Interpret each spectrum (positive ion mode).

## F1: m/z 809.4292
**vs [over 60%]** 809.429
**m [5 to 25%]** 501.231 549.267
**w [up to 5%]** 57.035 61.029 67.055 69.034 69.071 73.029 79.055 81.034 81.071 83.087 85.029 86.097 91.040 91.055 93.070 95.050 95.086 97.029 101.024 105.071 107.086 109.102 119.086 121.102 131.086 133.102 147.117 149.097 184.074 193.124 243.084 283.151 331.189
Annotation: Fragments with one fitting formula: 149.097 C10H13O+, 147.117 C11H15+, 133.102 C10H13+, 131.086 C10H11+, 121.102 C9H13+, 119.086 C9H11+, 107.086 C8H11+, 101.024 C4H5O3+, 97.029 C5H5O2+, 93.070 C7H9+, 91.055 C7H7+, 85.029 C4H5O2+. CE 27.5.

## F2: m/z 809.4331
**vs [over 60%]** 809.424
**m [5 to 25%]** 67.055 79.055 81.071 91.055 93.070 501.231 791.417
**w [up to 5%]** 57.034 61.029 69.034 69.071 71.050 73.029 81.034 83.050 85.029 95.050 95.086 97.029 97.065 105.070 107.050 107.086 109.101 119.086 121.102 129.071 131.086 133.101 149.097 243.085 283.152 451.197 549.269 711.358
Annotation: Fragments with one fitting formula: 149.097 C10H13O+, 133.101 C10H13+, 131.086 C10H11+, 121.102 C9H13+, 119.086 C9H11+, 109.101 C8H13+, 107.086 C8H11+, 105.070 C8H9+, 97.029 C5H5O2+, 95.050 C6H7O+, 93.070 C7H9+, 85.029 C4H5O2+. CE 27.5.

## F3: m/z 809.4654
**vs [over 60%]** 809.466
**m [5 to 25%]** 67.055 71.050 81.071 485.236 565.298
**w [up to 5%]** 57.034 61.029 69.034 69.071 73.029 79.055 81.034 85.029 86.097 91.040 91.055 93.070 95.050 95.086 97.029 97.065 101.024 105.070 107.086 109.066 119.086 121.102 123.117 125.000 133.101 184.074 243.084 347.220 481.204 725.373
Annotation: Fragments with one fitting formula: 133.101 C10H13+, 123.117 C9H15+, 121.102 C9H13+, 107.086 C8H11+, 105.070 C8H9+, 101.024 C4H5O3+, 97.065 C6H9O+, 97.029 C5H5O2+, 95.086 C7H11+, 93.070 C7H9+, 85.029 C4H5O2+. CE 27.5.

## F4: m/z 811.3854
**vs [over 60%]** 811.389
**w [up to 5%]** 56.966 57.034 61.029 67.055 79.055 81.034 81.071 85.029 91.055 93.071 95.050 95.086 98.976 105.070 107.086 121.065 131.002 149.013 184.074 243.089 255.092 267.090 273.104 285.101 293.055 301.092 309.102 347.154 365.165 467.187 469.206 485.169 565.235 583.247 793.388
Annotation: Fragments with one fitting formula: 121.065 C8H9O+, 105.070 C8H9+, 95.086 C7H11+, 85.029 C4H5O2+. CE 27.5.

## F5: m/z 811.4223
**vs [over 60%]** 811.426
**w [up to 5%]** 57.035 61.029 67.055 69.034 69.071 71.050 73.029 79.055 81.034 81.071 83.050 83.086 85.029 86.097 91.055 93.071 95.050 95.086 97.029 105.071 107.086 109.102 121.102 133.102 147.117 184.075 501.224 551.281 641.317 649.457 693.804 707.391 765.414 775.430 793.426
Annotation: Fragments with one fitting formula: 147.117 C11H15+, 133.102 C10H13+, 121.102 C9H13+, 95.086 C7H11+, 91.055 C7H7+. CE 27.5.

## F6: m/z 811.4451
**vs [over 60%]** 811.445 [precursor]
**m [5 to 25%]** 501.230 [C22H38NaO11+] 551.283 [C27H44NaO10+]
**w [up to 5%]** 57.034 [C3H5O+] 61.029 [C2H5O2+] 67.055 [C5H7+] 69.034 [C4H5O+] 69.071 [C5H9+] 71.050 [C4H7O+] 73.029 [C3H5O2+] 79.055 [C6H7+] 81.034 [C5H5O+] 81.071 [C6H9+] 83.050 [C5H7O+] 83.086 [C6H11+] 85.029 [C4H5O2+] 91.040 [C3H7O3+] 91.055 [C7H7+] 93.070 [C7H9+] 95.050 [C6H7O+] 95.086 [C7H11+] 97.029 [C5H5O2+] 99.045 [C5H7O2+] 101.024 [C4H5O3+] 105.070 [C8H9+] 107.086 [C8H11+] 111.045 [C6H7O2+] 119.086 [C9H11+] 121.102 [C9H13+] 131.086 [C10H11+] 133.102 [C10H13+] 149.096 [C10H13O+] 163.112 [C11H15O+] 243.084 [C9H16NaO6+] 283.152 [C13H24NaO5+] 333.205 [C18H30NaO4+]
Annotation: Best ion formula, uncertain: C40H68NaO15+. CE 27.5.

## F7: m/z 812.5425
**vs [over 60%]** 184.073 [C5H15NO4P+]
**s [25 to 60%]** 86.097 [C5H12N+]
**m [5 to 25%]** 60.082 [C3H10N+] 125.000 [C2H6O4P+]
**w [up to 5%]** 71.074 98.985 104.108 776.521
Annotation: Likely formula C44H78NO10P ([M+H]+, ion C44H79NO10P+). Likely class: Glycerophospholipids. CE 27.5.

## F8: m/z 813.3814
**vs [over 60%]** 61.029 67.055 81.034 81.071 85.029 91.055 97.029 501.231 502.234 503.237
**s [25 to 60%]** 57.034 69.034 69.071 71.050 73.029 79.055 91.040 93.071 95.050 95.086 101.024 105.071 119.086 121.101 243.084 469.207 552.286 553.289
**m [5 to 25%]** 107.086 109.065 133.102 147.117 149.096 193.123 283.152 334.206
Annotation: Fragments with one fitting formula: 149.096 C10H13O+, 147.117 C11H15+, 133.102 C10H13+, 121.101 C9H13+, 119.086 C9H11+, 109.065 C7H9O+, 107.086 C8H11+, 101.024 C4H5O3+, 97.029 C5H5O2+, 95.050 C6H7O+, 93.071 C7H9+, 91.055 C7H7+, 91.040 C3H7O3+. CE 27.5.

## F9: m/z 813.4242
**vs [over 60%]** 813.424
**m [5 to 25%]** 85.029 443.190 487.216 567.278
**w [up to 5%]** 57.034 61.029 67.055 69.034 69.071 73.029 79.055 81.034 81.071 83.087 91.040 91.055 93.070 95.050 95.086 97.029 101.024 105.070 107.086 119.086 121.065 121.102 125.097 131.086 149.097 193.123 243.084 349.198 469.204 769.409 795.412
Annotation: Fragments with one fitting formula: 149.097 C10H13O+, 125.097 C8H13O+, 121.102 C9H13+, 121.065 C8H9O+, 105.070 C8H9+, 93.070 C7H9+, 91.055 C7H7+. CE 27.5.

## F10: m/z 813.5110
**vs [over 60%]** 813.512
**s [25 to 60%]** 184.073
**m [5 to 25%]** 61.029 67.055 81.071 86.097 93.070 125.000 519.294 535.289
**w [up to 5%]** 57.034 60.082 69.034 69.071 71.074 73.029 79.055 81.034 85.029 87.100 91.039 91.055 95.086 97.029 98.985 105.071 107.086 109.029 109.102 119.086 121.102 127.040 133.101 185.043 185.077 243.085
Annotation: Fragments with one fitting formula: 95.086 C7H11+, 93.070 C7H9+, 86.097 C5H12N+, 85.029 C4H5O2+. CE 27.5.

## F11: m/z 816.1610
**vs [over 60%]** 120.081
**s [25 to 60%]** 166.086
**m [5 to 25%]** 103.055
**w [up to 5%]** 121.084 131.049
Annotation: Fragments with one fitting formula: 120.081 C8H10N+, 103.055 C8H7+. CE 27.5.

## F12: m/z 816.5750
**vs [over 60%]** 184.074 [C5H15NO4P+]
**s [25 to 60%]** 86.097 [C5H12N+]
**m [5 to 25%]** 60.082 [C3H10N+] 125.000 [C2H6O4P+]
**w [up to 5%]** 71.074 98.985 104.107 185.077
Annotation: Best ion formula, uncertain: C44H83NO10P+. Likely class: Glycerophospholipids. CE 27.5.

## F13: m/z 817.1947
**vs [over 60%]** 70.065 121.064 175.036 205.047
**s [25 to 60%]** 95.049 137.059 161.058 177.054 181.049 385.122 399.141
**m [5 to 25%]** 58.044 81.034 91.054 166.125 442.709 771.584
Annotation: Fragments with one fitting formula: 95.049 C6H7O+, 91.054 C7H7+, 81.034 C5H5O+, 70.065 C4H8N+. CE 27.5.

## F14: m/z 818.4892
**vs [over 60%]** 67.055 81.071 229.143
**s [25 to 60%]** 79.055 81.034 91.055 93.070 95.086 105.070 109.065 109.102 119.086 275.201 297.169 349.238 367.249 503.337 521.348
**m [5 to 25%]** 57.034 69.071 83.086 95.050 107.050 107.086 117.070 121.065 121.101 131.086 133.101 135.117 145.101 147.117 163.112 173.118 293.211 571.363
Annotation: Fragments with one fitting formula: 173.118 C9H17O3+, 163.112 C11H15O+, 147.117 C11H15+, 145.101 C11H13+, 135.117 C10H15+, 133.101 C10H13+, 131.086 C10H11+, 121.101 C9H13+, 121.065 C8H9O+, 119.086 C9H11+, 117.070 C9H9+, 109.102 C8H13+, 109.065 C7H9O+, 107.086 C8H11+, 107.050 C7H7O+, 105.070 C8H9+, 95.086 C7H11+, 95.050 C6H7O+, 93.070 C7H9+, 91.055 C7H7+. CE 27.5.

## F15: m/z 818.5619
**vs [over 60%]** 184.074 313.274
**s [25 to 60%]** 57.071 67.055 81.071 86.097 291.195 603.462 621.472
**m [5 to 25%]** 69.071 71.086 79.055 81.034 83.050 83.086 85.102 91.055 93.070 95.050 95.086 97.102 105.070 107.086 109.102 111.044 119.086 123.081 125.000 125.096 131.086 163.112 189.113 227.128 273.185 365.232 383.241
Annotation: Fragments with one fitting formula: 163.112 C11H15O+, 131.086 C10H11+, 125.096 C8H13O+, 123.081 C8H11O+, 119.086 C9H11+, 111.044 C6H7O2+, 109.102 C8H13+, 107.086 C8H11+, 105.070 C8H9+, 97.102 C7H13+, 95.086 C7H11+, 95.050 C6H7O+, 93.070 C7H9+, 91.055 C7H7+. CE 27.5.

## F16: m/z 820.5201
**vs [over 60%]** 275.201 [C18H27O2+] 623.431 [C39H59O6+ (loss of C6H15NO6)]
**s [25 to 60%]** 79.055 [C6H7+] 81.071 [C6H9+] 91.055 [C7H7+] 97.065 [C6H9O+] 105.070 [C8H9+] 119.086 [C9H11+] 133.101 [C10H13+] 349.237 [C21H33O4+]
**m [5 to 25%]** 67.055 [C5H7+] 69.071 [C5H9+] 81.034 [C5H5O+] 83.086 [C6H11+] 93.070 [C7H9+] 95.013 [C5H3O2+] 95.050 [C6H7O+] 95.086 [C7H11+] 107.050 [C7H7O+] 107.086 [C8H11+] 109.101 [C8H13+] 117.070 [C9H9+] 121.101 [C9H13+] 131.086 [C10H11+] 135.117 [C10H15+] 145.101 [C11H13+] 147.117 [C11H15+] 149.096 [C10H13O+] 159.117 [C12H15+] 161.132 [C12H17+] 179.143 [C12H19O+] 257.189 276.205 624.434
**w [up to 5%]** 83.050 [C5H7O+] 163.112 [C11H15O+]
Annotation: Likely formula C45H70O12 ([M+NH4]+, ion C45H74NO12+). CE 27.5.
Chance of each structure for C45H70O12 [M+NH4]+: arabidopside B, CCC=CCC1C(=O)C=CC1CCCCCCCC(=O)OCC(COC1OC(CO)C(O)C(O)C1O)OC(=O)CCCCCCCC1C=CC(=O)C1CC=CCC (0.49); something else (0.51)

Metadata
Organism listed for the study: Persicaria chinensis
Acquired on: Q Exactive
Project: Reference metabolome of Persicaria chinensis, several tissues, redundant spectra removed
